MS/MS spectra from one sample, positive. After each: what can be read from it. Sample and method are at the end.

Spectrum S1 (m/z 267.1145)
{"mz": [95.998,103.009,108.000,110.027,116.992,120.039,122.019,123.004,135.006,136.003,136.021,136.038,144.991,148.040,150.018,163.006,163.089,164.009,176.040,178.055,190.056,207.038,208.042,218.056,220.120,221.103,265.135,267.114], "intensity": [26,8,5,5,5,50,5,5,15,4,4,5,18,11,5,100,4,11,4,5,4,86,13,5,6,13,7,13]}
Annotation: Likely calcium adduct ion: CaC10H19N4O2+. Estimated probability 0.66. Observed at 102 s.

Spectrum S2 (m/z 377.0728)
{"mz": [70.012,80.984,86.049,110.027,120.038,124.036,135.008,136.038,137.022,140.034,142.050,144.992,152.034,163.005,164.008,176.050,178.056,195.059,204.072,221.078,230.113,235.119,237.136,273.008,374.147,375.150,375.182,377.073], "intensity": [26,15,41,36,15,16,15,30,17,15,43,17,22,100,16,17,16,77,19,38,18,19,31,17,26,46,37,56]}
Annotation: Low-mass fragments fit 142.050 C6H8NO3+, 140.034 C6H6NO3+. No formula scored well. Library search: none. Observed at 108 s.

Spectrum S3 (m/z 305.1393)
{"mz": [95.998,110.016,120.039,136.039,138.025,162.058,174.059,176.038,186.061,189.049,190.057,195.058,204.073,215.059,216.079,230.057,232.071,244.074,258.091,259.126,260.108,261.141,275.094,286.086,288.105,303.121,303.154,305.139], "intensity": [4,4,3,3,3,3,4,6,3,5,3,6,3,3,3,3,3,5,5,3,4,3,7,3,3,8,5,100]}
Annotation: Best ion formula, uncertain: C17H21O5+. Observed at 119 s.

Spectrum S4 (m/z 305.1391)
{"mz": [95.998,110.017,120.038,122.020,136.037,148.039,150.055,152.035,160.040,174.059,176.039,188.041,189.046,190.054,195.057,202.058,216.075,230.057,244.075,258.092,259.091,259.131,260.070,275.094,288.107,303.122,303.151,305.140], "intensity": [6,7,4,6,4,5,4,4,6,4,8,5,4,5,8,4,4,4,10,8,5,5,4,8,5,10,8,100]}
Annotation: Best ion formula, uncertain: C17H21O5+. Observed at 121 s.

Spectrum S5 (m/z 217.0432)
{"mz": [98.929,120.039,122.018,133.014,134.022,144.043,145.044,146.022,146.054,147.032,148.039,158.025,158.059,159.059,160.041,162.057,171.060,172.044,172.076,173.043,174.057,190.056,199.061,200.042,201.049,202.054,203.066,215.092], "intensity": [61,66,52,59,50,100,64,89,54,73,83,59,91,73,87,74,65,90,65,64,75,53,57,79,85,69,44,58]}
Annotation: Likely inorganic or metal-containing ion. A better scan would help confirm this. Estimated probability 0.58. Observed at 122 s.

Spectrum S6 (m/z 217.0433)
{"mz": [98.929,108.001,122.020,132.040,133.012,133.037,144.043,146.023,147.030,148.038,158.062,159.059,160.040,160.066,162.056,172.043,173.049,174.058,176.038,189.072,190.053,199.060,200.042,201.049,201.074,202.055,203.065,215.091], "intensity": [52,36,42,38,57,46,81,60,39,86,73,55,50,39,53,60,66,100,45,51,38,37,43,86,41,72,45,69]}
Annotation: Likely inorganic or metal-containing ion. A better scan would help confirm this. Estimated probability 0.69. Observed at 123 s.

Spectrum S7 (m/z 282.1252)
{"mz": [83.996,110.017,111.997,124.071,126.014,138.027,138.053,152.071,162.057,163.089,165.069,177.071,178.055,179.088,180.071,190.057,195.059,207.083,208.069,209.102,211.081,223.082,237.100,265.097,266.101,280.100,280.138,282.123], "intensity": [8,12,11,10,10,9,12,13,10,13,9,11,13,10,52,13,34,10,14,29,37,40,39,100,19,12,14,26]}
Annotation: Mass differences fit NH3 to 265.097. Low-mass fragments fit 152.071 C8H10NO2+. No formula scored well. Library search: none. Observed at 124 s.

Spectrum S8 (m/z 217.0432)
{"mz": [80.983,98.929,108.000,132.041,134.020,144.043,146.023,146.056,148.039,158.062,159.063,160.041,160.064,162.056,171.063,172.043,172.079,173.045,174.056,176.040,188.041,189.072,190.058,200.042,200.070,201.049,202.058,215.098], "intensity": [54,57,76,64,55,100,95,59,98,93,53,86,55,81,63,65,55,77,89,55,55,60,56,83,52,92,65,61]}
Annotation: Likely inorganic or metal-containing ion. A better scan would help confirm this. Estimated probability 0.66. Observed at 125 s.

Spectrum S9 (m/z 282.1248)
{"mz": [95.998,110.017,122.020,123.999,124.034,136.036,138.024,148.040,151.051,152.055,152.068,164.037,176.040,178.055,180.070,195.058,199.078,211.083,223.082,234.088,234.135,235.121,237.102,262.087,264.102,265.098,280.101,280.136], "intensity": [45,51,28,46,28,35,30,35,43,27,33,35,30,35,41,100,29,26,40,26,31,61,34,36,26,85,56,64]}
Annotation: Mass differences fit NH3 to 265.098, CH3NO to 237.102. No formula scored well. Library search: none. Observed at 128 s.

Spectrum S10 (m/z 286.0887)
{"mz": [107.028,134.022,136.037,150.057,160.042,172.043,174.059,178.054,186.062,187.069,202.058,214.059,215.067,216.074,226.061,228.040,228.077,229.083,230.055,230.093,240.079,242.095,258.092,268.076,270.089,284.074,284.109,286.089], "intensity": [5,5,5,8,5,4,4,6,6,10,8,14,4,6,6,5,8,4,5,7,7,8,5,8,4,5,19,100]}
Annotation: Mass differences fit H2O to 268.076, CO to 258.092. No formula scored well. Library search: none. Observed at 138 s.

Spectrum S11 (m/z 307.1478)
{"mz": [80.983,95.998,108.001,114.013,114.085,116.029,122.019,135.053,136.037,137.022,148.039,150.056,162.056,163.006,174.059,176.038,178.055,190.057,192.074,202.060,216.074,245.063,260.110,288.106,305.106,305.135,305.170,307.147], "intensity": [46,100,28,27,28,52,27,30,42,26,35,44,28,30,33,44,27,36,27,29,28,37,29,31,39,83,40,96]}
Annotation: No formula scored well. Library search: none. Observed at 154 s.

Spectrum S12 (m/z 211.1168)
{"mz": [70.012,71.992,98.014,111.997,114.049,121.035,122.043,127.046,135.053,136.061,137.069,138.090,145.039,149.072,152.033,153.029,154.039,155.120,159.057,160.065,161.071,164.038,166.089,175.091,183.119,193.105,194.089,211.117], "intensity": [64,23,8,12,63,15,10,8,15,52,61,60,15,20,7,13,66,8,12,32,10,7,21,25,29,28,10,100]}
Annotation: Mass differences fit NH3 to 194.089, H2O to 193.105. No formula scored well. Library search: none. Observed at 160 s.

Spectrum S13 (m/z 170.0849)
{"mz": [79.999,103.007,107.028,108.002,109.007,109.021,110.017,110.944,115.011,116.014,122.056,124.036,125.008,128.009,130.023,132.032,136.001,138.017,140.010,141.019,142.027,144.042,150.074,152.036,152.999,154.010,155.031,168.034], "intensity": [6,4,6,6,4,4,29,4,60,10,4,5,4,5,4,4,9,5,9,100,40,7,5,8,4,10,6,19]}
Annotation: Likely calcium adduct ion: CaC7H16NO+. Estimated probability 0.65. Observed at 162 s.

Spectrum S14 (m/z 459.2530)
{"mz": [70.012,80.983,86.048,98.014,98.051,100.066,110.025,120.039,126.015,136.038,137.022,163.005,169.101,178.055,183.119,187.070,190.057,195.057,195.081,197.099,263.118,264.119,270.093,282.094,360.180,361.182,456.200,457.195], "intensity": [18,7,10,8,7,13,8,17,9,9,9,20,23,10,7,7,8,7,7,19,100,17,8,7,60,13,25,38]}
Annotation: Low-mass fragments fit 169.101 C13H13+, 110.025 C5H4NO2+. No formula scored well. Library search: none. Observed at 177 s.

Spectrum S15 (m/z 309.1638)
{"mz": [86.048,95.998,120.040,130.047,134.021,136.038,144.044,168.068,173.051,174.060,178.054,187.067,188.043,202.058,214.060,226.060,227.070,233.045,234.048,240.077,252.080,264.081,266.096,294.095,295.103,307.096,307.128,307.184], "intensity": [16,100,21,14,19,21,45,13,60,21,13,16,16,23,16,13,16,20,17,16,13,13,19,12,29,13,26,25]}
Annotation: Likely calcium adduct ion: CaC10H29N4O2S+. Estimated probability 0.59. Observed at 183 s.

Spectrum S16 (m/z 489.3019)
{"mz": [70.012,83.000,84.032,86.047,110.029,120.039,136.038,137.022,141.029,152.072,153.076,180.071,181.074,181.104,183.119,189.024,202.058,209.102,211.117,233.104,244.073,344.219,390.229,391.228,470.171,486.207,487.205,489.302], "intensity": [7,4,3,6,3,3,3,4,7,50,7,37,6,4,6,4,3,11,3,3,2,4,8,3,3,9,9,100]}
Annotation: Low-mass fragments fit 152.072 C8H10NO2+, 141.029 C5H5N2O3+. No formula scored well. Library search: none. Observed at 183 s.

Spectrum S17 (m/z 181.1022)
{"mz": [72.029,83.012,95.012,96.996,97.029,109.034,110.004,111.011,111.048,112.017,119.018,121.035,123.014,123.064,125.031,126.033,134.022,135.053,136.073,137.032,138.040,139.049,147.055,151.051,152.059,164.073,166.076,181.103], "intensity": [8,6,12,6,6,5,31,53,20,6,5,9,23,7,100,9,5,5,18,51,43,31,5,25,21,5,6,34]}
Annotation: No formula scored well. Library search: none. Observed at 195 s.

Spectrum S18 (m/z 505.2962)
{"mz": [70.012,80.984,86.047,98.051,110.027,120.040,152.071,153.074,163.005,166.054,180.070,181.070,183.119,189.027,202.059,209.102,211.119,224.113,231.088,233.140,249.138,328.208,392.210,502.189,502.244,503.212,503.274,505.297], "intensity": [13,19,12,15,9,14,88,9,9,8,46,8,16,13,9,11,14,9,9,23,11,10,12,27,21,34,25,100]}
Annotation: Low-mass fragments fit 152.071 C8H10NO2+. No formula scored well. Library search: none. Observed at 196 s.

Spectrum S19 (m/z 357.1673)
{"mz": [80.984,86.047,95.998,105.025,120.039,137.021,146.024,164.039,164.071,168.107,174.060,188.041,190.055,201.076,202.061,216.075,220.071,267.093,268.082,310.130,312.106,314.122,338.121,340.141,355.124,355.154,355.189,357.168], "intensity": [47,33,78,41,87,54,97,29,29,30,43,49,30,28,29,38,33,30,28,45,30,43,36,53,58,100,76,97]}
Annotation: Mass differences fit NH3 to 340.141. No formula scored well. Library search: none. Observed at 202 s.

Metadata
Sample origin: Paenibacillus peoriae
Instrument: impact HD
Time: day 0
Material: ground coffee culture extract
Extract: 50% methanol in water
Data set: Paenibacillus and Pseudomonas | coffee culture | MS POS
